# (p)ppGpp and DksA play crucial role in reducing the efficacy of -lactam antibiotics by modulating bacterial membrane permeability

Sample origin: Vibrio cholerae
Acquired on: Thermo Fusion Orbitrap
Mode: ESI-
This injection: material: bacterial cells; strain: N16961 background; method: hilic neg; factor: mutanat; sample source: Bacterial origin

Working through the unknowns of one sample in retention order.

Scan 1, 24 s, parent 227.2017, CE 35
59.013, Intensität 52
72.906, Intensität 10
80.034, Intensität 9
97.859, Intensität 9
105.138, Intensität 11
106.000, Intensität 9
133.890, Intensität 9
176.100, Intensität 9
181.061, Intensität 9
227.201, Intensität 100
Composition C14H27O2-; not identified further.

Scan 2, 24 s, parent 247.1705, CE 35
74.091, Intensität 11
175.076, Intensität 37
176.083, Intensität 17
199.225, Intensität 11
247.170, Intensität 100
Ion C16H23O2-, likely [M-H]- of C16H24O2; structure open.
Peak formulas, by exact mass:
  175.076 C11H11O2- loss of C5H12
  176.083 C11H12O2-•
  247.170 C16H23O2- precursor
Structure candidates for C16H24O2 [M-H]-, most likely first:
  0.18 2,5-bis(2-methylbutan-2-yl)cyclohexa-2,5-diene-1,4-dione, CCC(C)(C)C1=CC(=O)C(C(C)(C)CC)=CC1=O
  0.08 Cc1cc(C(C)(C)CC(C)(C)C)cc(C=O)c1O
  0.74 other

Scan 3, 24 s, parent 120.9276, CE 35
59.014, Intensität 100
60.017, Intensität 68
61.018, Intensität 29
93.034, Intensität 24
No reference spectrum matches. Formula: undetermined. The spectrum may be mixed.

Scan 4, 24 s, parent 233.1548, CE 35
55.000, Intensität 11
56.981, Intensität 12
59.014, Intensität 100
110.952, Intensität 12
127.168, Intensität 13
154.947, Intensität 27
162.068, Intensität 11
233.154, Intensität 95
Tentative composition C15H21O2-. The spectrum may be mixed.
Peak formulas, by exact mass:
  59.014 C2H3O2-
  162.068 C10H10O2-•
  233.154 C15H21O2- precursor

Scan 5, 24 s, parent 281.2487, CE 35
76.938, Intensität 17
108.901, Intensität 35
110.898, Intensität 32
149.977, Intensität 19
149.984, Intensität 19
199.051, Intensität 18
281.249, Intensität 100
Tentative composition C18H33O2-. Much of the strong signal is not assigned to this ion.

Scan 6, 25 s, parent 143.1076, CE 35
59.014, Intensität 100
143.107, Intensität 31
Ion C8H15O2-, likely [M-H]- of C8H16O2; structure open.
Peak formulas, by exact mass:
  59.014 C2H3O2- loss of C6H12
  143.107 C8H15O2- precursor
Structure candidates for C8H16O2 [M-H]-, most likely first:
  0.25 Hexyl acetate, CCCCCCOC(C)=O
  0.75 other

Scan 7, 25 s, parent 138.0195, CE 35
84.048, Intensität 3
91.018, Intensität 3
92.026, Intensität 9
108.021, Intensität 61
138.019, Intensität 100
Ion C6H4NO3-, likely [M-H]- of C6H5NO3; structure open.

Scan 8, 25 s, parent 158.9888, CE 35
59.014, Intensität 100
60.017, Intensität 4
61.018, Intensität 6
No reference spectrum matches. Tentative formulas, best first: C3H8ClO3S- (55% of fragment height).

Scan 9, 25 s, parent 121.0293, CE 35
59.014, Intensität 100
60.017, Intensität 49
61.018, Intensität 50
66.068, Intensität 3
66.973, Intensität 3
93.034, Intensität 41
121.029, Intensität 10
Ion C7H5O2-, likely [M-H]- of C7H6O2; structure open.

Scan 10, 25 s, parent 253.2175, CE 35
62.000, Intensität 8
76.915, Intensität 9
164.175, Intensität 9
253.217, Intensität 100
Tentative composition C16H29O2-.

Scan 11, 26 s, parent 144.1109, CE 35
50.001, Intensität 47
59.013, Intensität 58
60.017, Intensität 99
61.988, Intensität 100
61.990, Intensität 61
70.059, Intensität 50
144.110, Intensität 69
Tentative composition C8H15O2-. The selected precursor is its M+1 isotope peak.

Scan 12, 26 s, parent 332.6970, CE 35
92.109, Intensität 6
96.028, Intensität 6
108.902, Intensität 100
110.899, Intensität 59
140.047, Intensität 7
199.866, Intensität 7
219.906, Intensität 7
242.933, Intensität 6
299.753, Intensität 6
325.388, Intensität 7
Reads as inorganic or metal-containing ion.

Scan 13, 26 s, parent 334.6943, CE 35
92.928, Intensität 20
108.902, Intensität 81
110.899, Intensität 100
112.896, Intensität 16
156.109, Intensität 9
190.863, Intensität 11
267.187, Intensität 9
Reads as inorganic or metal-containing ion.

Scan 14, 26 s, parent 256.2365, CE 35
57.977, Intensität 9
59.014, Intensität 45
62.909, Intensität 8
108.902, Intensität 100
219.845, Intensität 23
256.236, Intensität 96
Composition C16H31O2-; not identified further. The selected precursor is its M+1 isotope peak. The spectrum may be mixed.

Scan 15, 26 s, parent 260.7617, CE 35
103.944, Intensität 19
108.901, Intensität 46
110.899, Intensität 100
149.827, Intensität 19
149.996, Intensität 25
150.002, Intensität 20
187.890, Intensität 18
Reads as inorganic or metal-containing ion.

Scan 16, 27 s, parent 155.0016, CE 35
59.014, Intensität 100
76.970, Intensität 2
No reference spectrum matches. Tentative formulas, best first: C3H7O5S- (67% of fragment height). If right, neutral C3H8O5S, [M-H]-.

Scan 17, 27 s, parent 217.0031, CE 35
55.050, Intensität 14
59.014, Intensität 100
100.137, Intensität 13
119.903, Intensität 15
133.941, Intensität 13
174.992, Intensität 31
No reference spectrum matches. Tentative formulas, best first: C4H11O6P2- (51% of fragment height). Losses from the precursor: C2H2O to 174.992.

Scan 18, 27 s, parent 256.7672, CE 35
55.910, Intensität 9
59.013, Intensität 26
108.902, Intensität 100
Reads as inorganic or metal-containing ion. A better scan would help confirm this.

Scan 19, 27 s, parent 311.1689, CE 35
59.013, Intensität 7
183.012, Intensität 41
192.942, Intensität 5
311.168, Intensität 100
Ion C17H27O3S-, likely [M-H]- of C17H28O3S; structure open. Class: Benzene and substituted derivatives. A better scan would help confirm this.
Peak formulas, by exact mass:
  59.013 C2H3O2-
  183.012 C8H7O3S-
  311.168 C17H27O3S- precursor
Structure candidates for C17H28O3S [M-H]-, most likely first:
  0.12 4-undecan-3-ylbenzenesulfonic acid, CCCCCCCCC(CC)c1ccc(S(=O)(=O)O)cc1
  0.10 4-undecan-6-ylbenzenesulfonic acid, CCCCCC(CCCCC)c1ccc(S(=O)(=O)O)cc1
  0.06 C11-LAS, CCCCCCC(CCCC)c1ccc(S(=O)(=O)O)cc1
  0.06 4-undecan-2-ylbenzenesulfonic acid, CCCCCCCCCC(C)c1ccc(S(=O)(=O)O)cc1
  0.66 other

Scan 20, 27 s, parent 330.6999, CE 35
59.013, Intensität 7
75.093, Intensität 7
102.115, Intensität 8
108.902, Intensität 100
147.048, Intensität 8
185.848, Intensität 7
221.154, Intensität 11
Reads as inorganic or metal-containing ion. A better scan would help confirm this.

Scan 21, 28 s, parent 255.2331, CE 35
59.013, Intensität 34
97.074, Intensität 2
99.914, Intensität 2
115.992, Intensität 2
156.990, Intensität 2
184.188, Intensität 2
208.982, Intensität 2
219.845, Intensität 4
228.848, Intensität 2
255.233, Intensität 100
Ion C16H31O2-, likely [M-H]- of C16H32O2; structure open. A better scan would help confirm this.
Peak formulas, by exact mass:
  59.013 C2H3O2-
  255.233 C16H31O2- precursor
Structure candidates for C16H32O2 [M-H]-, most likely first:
  0.11 Tetradecyl acetate, CCCCCCCCCCCCCCOC(C)=O
  0.04 tetradecan-2-yl acetate, CCCCCCCCCCCCC(C)OC(C)=O
  0.85 other

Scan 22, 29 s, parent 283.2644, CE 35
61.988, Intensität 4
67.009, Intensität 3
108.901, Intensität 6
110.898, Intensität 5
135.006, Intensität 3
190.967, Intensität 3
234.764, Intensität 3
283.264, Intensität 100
Tentative composition C18H35O2-.

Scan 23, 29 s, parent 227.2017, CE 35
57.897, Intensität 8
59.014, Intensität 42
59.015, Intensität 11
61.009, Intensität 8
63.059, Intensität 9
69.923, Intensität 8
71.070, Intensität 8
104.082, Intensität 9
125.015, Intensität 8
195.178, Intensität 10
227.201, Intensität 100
Ion C14H27O2-, likely [M-H]- of C14H28O2; structure open.

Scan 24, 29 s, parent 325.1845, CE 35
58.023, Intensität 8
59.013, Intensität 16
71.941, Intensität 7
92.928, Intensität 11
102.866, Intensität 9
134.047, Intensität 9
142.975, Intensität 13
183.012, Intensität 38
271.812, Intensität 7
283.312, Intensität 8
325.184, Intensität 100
Tentative composition C18H29O3S-. A better scan would help confirm this.

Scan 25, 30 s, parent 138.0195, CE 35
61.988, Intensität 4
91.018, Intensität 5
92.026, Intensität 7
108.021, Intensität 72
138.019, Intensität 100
Ion C6H4NO3-, likely [M-H]- of C6H5NO3; structure open.

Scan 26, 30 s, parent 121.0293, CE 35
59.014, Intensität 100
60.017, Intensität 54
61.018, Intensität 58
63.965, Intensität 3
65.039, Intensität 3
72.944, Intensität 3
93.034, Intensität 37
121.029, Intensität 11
Ion C7H5O2-, likely [M-H]- of C7H6O2; structure open.

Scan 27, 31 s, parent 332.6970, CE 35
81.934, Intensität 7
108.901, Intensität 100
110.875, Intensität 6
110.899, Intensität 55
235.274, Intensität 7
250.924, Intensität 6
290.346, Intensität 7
Reads as inorganic or metal-containing ion. A better scan would help confirm this.

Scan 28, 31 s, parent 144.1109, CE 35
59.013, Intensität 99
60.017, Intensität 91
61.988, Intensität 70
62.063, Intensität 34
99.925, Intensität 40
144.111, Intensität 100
Composition C8H15O2-; not identified further. The selected precursor is its M+1 isotope peak.

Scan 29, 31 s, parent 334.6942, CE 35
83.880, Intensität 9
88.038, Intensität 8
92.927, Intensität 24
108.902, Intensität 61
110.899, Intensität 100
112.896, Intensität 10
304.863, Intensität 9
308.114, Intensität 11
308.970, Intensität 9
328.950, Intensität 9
Reads as inorganic or metal-containing ion.
